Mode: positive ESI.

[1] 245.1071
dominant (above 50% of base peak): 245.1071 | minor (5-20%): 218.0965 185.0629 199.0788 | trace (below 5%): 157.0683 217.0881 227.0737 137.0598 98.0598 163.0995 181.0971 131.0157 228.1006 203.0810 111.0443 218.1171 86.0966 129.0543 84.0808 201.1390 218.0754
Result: Ion formula probably C17H13N2+. Confidence 0.55. Elutes at 3.0 min.
Annotated peaks: 217.0881 C16H11N+• | 218.0965 C16H12N+ (HCN lost) | 227.0737 C17H9N+• | 245.1071 precursor
Ranked candidates for C17H12N2 [M+H]+: benzo[a]acridin-11-amine, Nc1cccc2nc3ccc4ccccc4c3cc12 0.10 | 3-methylbenzo[b][1,10]phenanthroline, Cc1cnc2c(ccc3cc4ccccc4nc32)c1 0.04 | 2-phenyl-2-quinolin-2-ylacetonitrile, N#CC(c1ccccc1)c1ccc2ccccc2n1 0.03 | not listed 0.83

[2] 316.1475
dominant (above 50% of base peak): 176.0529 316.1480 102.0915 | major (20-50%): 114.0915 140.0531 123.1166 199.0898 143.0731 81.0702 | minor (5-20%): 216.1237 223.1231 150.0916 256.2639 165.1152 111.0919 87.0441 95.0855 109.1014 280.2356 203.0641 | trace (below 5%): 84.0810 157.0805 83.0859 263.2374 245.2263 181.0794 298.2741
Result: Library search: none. Ranked ion formulas (unconfirmed): C17H22N3OS+ (score 0.71, explains 86%). If right, neutral C17H21N3OS, [M+H]+. If C17H22N3OS+: assigned ions: 223.1231 C15H15N2+, 203.0641 C11H11N2S+, 199.0898 C9H15N2OS+, 181.0794 C9H13N2S+, 176.0529 C10H10NS+, 150.0916 C9H12NO+, 140.0531 C7H10NS+, 123.1166 C9H15+, 114.0915 C6H12NO+, 111.0919 C6H11N2+, 109.1014 C8H13+, 102.0915 C5H12NO+, 95.0855 C7H11+, 84.0810 C5H10N+, 83.0859 C6H11+, 81.0702 C6H9+. Elutes at 4.3 min.

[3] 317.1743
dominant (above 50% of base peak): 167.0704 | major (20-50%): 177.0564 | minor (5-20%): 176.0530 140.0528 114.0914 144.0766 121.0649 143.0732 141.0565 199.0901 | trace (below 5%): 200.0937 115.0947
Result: The ion is C19H25O4+. A better scan would help confirm this. Confidence 0.97. Elutes at 3.9 min.
Annotated peaks: 121.0649 C8H9O+ | 167.0704 C9H11O3+

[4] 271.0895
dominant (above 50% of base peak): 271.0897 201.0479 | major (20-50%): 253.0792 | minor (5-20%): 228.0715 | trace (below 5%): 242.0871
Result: Ion formula probably C15H15N2OS+. Confidence 0.79. Elutes at 4.8 min.
Annotated peaks: 201.0479 C11H9N2S+ (C4H6O lost) | 228.0715 C13H12N2S+• | 253.0792 C15H13N2S+ (H2O lost) | 271.0897 precursor
Ranked candidates for C15H14N2OS [M+H]+: CC(C)C(=O)c1nc(-c2c[nH]c3ccccc23)cs1 (in silico) 0.11 | not listed 0.89

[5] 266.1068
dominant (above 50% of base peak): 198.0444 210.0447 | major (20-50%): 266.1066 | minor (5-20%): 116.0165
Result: C11H16N5OS+; most likely C11H15N5OS as [M+H]+. No structure assigned. Class: Imidazopyrimidines. A better scan would help confirm this. Confidence 0.90. Elutes at 3.5 min.
Annotated peaks: 116.0165 C4H6NOS+ | 198.0444 C6H8N5OS+ (C5H8 lost) | 210.0447 C7H8N5OS+ (C4H8 lost) | 266.1066 precursor
Ranked candidates for C11H15N5OS [M+H]+: CSc1nc(NCC=C(C)C)c2[nH]c(=O)[nH]c2n1 (in silico) 0.12 | not listed 0.88

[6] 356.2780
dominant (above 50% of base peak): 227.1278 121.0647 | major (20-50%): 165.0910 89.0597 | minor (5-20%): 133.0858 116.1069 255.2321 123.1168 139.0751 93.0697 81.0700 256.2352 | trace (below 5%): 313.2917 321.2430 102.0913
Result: [M+NH4]+ of C20H34O4; best candidate, uncertain: CC(C)(C)CC(C)(C)c1ccc(OCCOCCOCCO)cc1. Confidence 0.61. Elutes at 5.2 min.
Annotated peaks: 81.0700 C6H9+ | 93.0697 C7H9+ | 121.0647 C8H9O+ | 123.1168 C9H15+ | 139.0751 C8H11O2+ | 165.0910 C10H13O2+ | 227.1278 C12H19O4+ | 255.2321 C16H31O2+ | 321.2430 C20H33O3+ (H2O + NH3 lost)
Ranked candidates for C20H34O4 [M+NH4]+: CC(C)(C)CC(C)(C)c1ccc(OCCOCCOCCO)cc1 0.61 | CCCCCC(C)(C)c1ccc(OCCOCCOCCO)cc1 0.06 | not listed 0.33

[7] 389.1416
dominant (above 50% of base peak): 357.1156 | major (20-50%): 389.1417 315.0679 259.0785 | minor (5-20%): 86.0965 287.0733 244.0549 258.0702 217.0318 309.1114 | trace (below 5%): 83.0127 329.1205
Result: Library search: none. Formula: undetermined. Losses from the precursor: CH4O to 357.1156. Small ions: 86.0965 C5H12N+. Elutes at 5.0 min.

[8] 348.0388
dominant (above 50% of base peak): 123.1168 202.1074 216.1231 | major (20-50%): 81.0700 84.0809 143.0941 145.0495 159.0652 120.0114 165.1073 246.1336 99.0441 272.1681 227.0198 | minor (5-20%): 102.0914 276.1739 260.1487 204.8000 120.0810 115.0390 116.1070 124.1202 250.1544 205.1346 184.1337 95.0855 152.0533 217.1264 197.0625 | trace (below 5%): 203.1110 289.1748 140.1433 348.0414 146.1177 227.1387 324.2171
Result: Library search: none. Formula: undetermined. Small ions: 123.1168 C9H15+, 120.0810 C8H10N+, 116.1070 C6H14NO+, 115.0390 C5H7O3+, 102.0914 C5H12NO+, 99.0441 C5H7O2+, 95.0855 C7H11+, 84.0809 C5H10N+, 81.0700 C6H9+. Elutes at 2.9 min.

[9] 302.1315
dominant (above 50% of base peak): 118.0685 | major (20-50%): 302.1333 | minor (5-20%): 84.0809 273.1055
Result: Ion formula probably C16H20N3OS+. Confidence 0.53. Elutes at 3.0 min.
Annotated peaks: 84.0809 C5H10N+ | 118.0685 C5H12NS+ | 273.1055 C15H17N2OS+ (CH3N lost) | 302.1333 precursor

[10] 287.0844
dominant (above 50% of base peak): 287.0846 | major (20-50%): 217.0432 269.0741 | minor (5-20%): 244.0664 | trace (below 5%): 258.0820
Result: C15H15N2O2S+; most likely C15H14N2O2S as [M+H]+. No structure assigned. Confidence 0.71. Elutes at 3.9 min.
Annotated peaks: 217.0432 C11H9N2OS+ (C4H6O lost) | 244.0664 C13H12N2OS+• | 269.0741 C15H13N2OS+ (H2O lost) | 287.0846 precursor
Ranked candidates for C15H14N2O2S [M+H]+: CC(C)C(=O)Nc1nc(-c2cc3ccccc3o2)cs1 0.11 | not listed 0.89

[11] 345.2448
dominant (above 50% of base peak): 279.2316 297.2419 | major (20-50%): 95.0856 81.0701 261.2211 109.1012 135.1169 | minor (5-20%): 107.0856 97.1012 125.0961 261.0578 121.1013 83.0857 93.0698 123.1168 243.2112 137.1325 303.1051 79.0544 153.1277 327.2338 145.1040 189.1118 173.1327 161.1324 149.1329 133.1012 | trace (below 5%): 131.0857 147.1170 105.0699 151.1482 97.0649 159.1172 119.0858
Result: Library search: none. Ranked ion formulas (unconfirmed): C19H37O3S+ (score 0.42, explains 93%). Losses from the precursor: CH4S to 297.2419. Small ions: 153.1277 C10H17O+, 149.1329 C11H17+, 137.1325 C10H17+, 135.1169 C10H15+, 133.1012 C10H13+, 125.0961 C8H13O+, 123.1168 C9H15+, 121.1013 C9H13+, 109.1012 C8H13+, 107.0856 C8H11+, 97.1012 C7H13+, 95.0856 C7H11+, 93.0698 C7H9+, 83.0857 C6H11+, 81.0701 C6H9+, 79.0544 C6H7+. Elutes at 5.8 min.

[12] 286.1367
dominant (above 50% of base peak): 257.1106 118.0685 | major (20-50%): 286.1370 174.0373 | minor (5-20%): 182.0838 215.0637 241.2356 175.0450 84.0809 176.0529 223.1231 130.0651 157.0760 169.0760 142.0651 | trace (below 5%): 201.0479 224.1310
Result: C16H20N3S+; most likely C16H19N3S as [M+H]+. No structure assigned. Confidence 0.82. Elutes at 4.0 min.
Annotated peaks: 84.0809 C5H10N+ | 118.0685 C5H12NS+ | 130.0651 C9H8N+ | 142.0651 C10H8N+ | 157.0760 C10H9N2+ | 169.0760 C11H9N2+ | 174.0373 C10H8NS+ | 175.0450 C10H9NS+• | 176.0529 C10H10NS+ | 182.0838 C12H10N2+• | 201.0479 C11H9N2S+ (C5H11N lost) | 215.0637 C12H11N2S+ (C4H9N lost) | 223.1231 C15H15N2+ (CH5NS lost) | 257.1106 C15H17N2S+ (CH3N lost) | 286.1370 precursor

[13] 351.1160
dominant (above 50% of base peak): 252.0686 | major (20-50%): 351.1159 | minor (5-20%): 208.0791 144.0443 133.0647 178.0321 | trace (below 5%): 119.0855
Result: Ion formula probably C20H19N2O2S+. Confidence 0.65. Elutes at 5.0 min.
Annotated peaks: 119.0855 C9H11+ | 133.0647 C9H9O+ | 144.0443 C9H6NO+ | 178.0321 C9H8NOS+ | 208.0791 C11H14NOS+ | 351.1159 precursor

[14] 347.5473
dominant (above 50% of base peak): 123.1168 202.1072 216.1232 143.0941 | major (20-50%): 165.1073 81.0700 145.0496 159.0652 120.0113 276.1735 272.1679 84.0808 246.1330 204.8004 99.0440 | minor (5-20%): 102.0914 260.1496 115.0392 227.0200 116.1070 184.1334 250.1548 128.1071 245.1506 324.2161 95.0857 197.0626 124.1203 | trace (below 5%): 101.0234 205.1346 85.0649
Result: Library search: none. Formula: undetermined. Small ions: 128.1071 C7H14NO+, 123.1168 C9H15+, 116.1070 C6H14NO+, 115.0392 C5H7O3+, 102.0914 C5H12NO+, 99.0440 C5H7O2+, 95.0857 C7H11+, 84.0808 C5H10N+, 81.0700 C6H9+. Elutes at 2.9 min.

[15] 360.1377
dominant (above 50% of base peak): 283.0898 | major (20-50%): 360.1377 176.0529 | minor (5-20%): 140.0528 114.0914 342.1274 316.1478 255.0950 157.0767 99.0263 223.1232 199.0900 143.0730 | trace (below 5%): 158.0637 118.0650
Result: C18H22N3O3S+; most likely C18H21N3O3S as [M+H]+. No structure assigned. Confidence 0.85. Elutes at 3.1 min.
Annotated peaks: 99.0263 C5H7S+ | 114.0914 C6H12NO+ | 118.0650 C8H8N+ | 140.0528 C7H10NS+ | 157.0767 C10H9N2+ | 158.0637 C7H12NOS+ | 176.0529 C10H10NS+ | 199.0900 C9H15N2OS+ | 223.1232 C15H15N2+ | 255.0950 C15H15N2S+ | 283.0898 C16H15N2OS+ (C2H7NO2 lost) | 316.1478 C17H22N3OS+ (CO2 lost) | 342.1274 C18H20N3O2S+ (H2O lost) | 360.1377 precursor

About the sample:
Sample origin: Homo sapiens
MS platform: Q Exactive
Study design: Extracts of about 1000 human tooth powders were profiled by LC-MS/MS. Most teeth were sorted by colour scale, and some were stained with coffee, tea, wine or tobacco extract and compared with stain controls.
Clinical group: no disease reported
Method: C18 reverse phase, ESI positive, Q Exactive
Material: tooth powder
Extract: methanol-water (1:1)
Project: phase2 1000 teeth
Keywords: Teeth, Stains
